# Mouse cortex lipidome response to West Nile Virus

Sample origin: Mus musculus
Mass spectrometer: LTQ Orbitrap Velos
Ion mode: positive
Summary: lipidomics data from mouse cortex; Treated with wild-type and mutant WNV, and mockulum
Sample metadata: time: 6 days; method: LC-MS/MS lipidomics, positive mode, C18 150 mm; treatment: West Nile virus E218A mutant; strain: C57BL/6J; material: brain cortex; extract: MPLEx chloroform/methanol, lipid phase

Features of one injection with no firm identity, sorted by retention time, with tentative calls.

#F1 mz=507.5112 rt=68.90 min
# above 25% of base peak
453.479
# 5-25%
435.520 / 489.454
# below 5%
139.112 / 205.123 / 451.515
Best ion formula, uncertain: C34H67O2+. A better scan would help confirm this.

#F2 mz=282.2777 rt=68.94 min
# above 25% of base peak
282.279 [C18H36NO+ precursor] / 247.242 [C18H31+ (loss of H2O + NH3)] / 265.252 [C18H33O+ (loss of NH3)]
# 5-25%
97.101 [C7H13+] / 114.091 [C6H12NO+] / 135.117 [C10H15+] / 95.085 [C7H11+] / 111.117 [C8H15+] / 149.132 [C11H17+] / 128.107 [C7H14NO+] / 109.101 [C8H13+] / 121.101 [C9H13+] / 163.148 / 100.076 [C5H10NO+] / 142.122 [C8H16NO+] / 111.080 [C7H11O+] / 123.117 [C9H15+] / 125.096 [C8H13O+]
Tentatively the lipid FA 18:1 amide (C18H35NO, [M+H]+).

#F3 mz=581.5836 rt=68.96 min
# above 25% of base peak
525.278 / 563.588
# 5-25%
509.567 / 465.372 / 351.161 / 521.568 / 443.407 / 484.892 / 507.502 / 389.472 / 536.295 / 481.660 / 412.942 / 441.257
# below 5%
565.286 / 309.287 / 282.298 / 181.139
Best ion formula, uncertain: C38H77O3+. A better scan would help confirm this.

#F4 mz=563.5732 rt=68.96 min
# above 25% of base peak
563.576 [C38H75O2+ precursor] / 509.528 [C34H69O2+ (loss of C4H6)]
# 5-25%
95.085 [C7H11+] / 97.101 [C7H13+] / 109.101 [C8H13+] / 111.117 [C8H15+] / 123.117 [C9H15+] / 139.111 [C9H15O+] / 149.132 [C11H17+] / 153.127 [C10H17O+]
# below 5%
137.132 [C10H17+] / 135.117 [C10H15+] / 489.502 [C34H65O+ (loss of C4H10O)] / 167.143 [C11H19O+] / 163.148 [C12H19+] / 125.096 [C8H13O+] / 121.101 [C9H13+] / 181.158 [C12H21O+]
Best ion formula, uncertain: C38H75O2+. Another ion of the same compound would help confirm this.

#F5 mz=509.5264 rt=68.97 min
# above 25% of base peak
103.075 [C5H11O2+] / 509.529 [C34H69O2+ precursor] / 97.101 [C7H13+] / 121.101 [C9H13+] / 135.117 [C10H15+] / 95.085 [C7H11+] / 139.111 [C9H15O+] / 149.132 [C11H17+] / 125.096 [C8H13O+] / 163.148 [C12H19+] / 109.101 [C8H13+] / 153.127 [C10H17O+] / 117.091 [C6H13O2+] / 111.117 [C8H15+] / 167.143 [C11H19O+] / 111.080 [C7H11O+] / 177.163 [C13H21+] / 97.065 [C6H9O+]
Tentatively Methyl Tritriacontanoate, CCCCCCCCCCCCCCCCCCCCCCCCCCCCCCCCC(=O)OC or a related isomer (C34H68O2, [M+H]+). Class: Fatty Acyls.
Candidates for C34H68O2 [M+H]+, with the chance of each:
- Methyl Tritriacontanoate, CCCCCCCCCCCCCCCCCCCCCCCCCCCCCCCCC(=O)OC, p=14%
- decyl tetracosanoate, CCCCCCCCCCCCCCCCCCCCCCCC(=O)OCCCCCCCCCC, p=8%
- octyl hexacosanoate, CCCCCCCCCCCCCCCCCCCCCCCCCC(=O)OCCCCCCCC, p=6%
- something else, p=72%

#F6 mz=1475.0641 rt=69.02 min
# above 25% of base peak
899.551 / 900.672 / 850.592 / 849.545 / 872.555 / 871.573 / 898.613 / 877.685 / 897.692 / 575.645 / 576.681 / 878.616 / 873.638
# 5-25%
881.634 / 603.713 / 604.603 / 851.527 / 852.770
Best ion formula, uncertain: C81H154NO17P2+. Some main peaks are unassigned, so the spectrum may be mixed.

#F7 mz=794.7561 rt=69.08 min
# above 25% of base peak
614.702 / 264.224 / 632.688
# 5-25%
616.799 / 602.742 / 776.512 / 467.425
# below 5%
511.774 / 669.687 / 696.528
Best ion formula, uncertain: C50H100NO5+. A better scan would help confirm this.

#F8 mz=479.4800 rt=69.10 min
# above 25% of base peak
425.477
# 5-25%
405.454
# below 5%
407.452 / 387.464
Best ion formula, uncertain: C32H63O2+. A better scan would help confirm this. Some main peaks are unassigned, so the spectrum may be mixed.

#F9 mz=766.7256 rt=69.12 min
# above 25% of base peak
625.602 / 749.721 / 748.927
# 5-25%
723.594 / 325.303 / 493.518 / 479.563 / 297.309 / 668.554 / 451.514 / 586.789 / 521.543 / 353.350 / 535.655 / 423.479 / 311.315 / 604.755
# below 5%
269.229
Best ion formula, uncertain: C48H96NO5+.

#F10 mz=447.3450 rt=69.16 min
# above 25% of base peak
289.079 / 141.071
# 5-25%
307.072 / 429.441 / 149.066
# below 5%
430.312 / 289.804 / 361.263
Best ion formula, uncertain: C28H47O4+. A better scan would help confirm this. Some main peaks are unassigned, so the spectrum may be mixed.

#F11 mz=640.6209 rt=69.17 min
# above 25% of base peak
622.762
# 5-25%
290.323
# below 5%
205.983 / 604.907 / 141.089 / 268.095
Best ion formula, uncertain: C40H82NO4+. A better scan would help confirm this. Some main peaks are unassigned, so the spectrum may be mixed.

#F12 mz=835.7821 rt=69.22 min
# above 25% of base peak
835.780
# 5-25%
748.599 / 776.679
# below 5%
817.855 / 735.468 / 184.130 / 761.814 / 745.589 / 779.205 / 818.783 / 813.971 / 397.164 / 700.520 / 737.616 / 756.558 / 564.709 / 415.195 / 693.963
Best ion formula, uncertain: C52H103N2O5+. Another ion of the same compound would help confirm this.

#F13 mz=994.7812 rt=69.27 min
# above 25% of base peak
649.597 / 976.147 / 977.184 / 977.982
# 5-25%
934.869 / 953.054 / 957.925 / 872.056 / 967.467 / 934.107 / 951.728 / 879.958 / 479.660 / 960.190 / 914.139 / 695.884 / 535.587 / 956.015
Best ion formula, uncertain: C65H104NO6+.

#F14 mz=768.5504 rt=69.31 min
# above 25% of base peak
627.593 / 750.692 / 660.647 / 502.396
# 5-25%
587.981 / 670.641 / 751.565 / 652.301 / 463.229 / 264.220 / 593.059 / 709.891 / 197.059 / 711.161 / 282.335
Best ion formula, uncertain: C43H79NO8P+.

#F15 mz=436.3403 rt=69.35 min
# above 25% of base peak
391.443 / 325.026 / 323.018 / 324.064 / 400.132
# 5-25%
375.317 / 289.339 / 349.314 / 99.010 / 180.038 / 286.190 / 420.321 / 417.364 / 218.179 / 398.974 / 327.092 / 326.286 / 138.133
Best ion formula, uncertain: C26H46NO4+. A better scan would help confirm this.
